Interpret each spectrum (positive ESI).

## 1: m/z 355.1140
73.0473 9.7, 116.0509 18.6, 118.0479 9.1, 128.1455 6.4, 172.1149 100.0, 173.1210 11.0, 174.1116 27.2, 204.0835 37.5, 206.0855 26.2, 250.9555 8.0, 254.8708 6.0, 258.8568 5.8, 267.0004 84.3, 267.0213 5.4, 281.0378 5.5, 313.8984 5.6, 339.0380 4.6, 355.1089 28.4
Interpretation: Formula candidates: C16H23N2O3S2+ 0.12. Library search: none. RT 1489 s.

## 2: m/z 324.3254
60.0552 1.7, 83.0895 2.3, 97.1009 2.7 (C7H13+), 121.0967 2.7, 123.1158 1.8 (C9H15+), 149.0242 4.0, 149.1354 4.3, 184.1655 2.6, 219.2148 1.6, 226.2156 3.7 (C14H28NO+ (loss of C7H14)), 236.0296 1.7, 236.1749 1.7, 279.0930 4.1, 279.1590 1.6, 282.2678 2.3, 289.2820 13.1, 307.2990 26.5 (C21H39O+ (loss of NH3)), 324.3250 100.0 (C21H42NO+ (precursor))
Interpretation: Tentative composition C21H42NO+. Confidence 0.84. RT 1517 s.

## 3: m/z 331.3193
71.0867 4.1 (C5H11+), 85.1011 3.5, 113.0597 4.9, 215.2054 4.5, 285.2778 100.0 (C18H37O2+ (loss of C2H6O)), 295.1976 6.1, 313.3114 15.6 (C20H41O2+ (loss of H2O)), 323.2164 6.4
Interpretation: Tentative composition C20H43O3+. Another ion of the same compound would help confirm this. Confidence 0.90. RT 1527 s.

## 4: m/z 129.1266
55.0580 4.1, 57.0721 7.6, 69.0716 20.0, 70.9586 2.3, 71.0866 2.2 (C5H11+ (loss of C3H6O)), 73.0659 10.2 (C4H9O+ (loss of C4H8)), 83.0501 3.9, 83.0872 5.7, 85.1016 5.6 (C6H13+ (loss of C2H4O)), 88.0773 3.0, 101.0360 2.2, 101.0587 4.3, 101.0692 2.4, 111.0466 5.5, 111.0790 2.9, 111.0872 2.9, 111.1165 37.1 (C8H15+ (loss of H2O)), 129.1274 100.0 (C8H17O+ (precursor))
Interpretation: Tentative composition C8H17O+. Confidence 0.88. RT 1557 s.

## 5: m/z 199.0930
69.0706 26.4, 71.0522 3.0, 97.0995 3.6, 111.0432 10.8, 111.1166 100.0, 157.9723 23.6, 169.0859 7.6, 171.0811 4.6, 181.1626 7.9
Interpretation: By mass alone: 69.0706 C5H9+. No formula scored well. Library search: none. RT 1560 s.

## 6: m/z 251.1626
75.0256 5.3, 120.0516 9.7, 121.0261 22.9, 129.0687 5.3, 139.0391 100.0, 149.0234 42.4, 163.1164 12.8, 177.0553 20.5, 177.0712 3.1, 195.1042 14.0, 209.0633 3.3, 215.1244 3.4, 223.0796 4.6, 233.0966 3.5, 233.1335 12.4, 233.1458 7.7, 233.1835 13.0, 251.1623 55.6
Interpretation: C15H23O3+; most likely C15H22O3 as [M+H]+. No structure assigned. RT 1561 s.

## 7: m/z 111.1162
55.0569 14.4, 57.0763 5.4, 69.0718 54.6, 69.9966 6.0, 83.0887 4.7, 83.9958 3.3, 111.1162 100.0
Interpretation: Tentative composition C8H15+. Possibly formed in the source. RT 1562 s.

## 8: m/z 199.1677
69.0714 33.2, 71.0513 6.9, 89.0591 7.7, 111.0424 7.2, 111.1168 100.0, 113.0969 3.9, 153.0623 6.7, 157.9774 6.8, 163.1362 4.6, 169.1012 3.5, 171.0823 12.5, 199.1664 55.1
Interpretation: By mass alone: 111.1168 C8H15+, 89.0591 C4H9O2+. No formula scored well. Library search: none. RT 1563 s.

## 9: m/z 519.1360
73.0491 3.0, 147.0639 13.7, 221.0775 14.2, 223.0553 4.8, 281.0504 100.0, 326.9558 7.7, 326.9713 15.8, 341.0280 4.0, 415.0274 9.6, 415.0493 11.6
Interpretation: Likely siloxane background ion. Confidence 0.95. RT 1566 s.

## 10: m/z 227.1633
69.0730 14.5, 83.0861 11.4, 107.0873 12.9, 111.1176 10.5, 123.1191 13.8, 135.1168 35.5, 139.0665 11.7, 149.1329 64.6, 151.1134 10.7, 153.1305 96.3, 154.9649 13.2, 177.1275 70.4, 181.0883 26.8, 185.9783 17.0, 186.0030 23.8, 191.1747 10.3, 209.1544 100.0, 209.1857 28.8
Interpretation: Neutral losses: H2O to 209.1544. By mass alone: 149.1329 C11H17+, 135.1168 C10H15+, 111.1176 C8H15+, 83.0861 C6H11+. No formula scored well. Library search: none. RT 1568 s.

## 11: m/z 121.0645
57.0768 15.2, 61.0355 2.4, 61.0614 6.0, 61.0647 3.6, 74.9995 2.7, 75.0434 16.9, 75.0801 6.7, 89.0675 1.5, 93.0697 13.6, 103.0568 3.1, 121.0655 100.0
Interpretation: Tentative composition C8H9O+. RT 1574 s.

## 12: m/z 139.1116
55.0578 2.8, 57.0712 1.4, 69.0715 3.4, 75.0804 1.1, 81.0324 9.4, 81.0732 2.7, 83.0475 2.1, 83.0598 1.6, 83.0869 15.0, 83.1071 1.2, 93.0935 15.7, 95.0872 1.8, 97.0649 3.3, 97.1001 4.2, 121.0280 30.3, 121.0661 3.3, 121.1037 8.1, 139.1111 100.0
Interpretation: Ion formula C9H15O+; adduct and structure open. RT 1575 s.

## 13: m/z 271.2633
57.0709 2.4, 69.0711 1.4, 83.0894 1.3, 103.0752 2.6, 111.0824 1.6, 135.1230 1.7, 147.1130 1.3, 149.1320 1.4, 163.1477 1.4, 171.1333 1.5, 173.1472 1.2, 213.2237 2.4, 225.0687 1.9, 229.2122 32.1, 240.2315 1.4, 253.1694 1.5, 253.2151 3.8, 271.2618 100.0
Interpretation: Tentative composition C17H35O2+. RT 1579 s.

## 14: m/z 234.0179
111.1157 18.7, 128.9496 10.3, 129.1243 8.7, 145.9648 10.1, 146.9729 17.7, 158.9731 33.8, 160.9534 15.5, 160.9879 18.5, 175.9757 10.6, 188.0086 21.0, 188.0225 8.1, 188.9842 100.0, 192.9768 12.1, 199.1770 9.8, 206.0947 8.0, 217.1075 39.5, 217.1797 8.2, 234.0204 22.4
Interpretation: Likely inorganic or metal-containing ion. Confidence 0.80. RT 1628 s.

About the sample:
Mass spectrometer: TripleTOF 5600
Study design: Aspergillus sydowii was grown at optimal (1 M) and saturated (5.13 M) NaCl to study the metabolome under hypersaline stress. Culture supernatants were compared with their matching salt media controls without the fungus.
Run type: pooled QC
Method: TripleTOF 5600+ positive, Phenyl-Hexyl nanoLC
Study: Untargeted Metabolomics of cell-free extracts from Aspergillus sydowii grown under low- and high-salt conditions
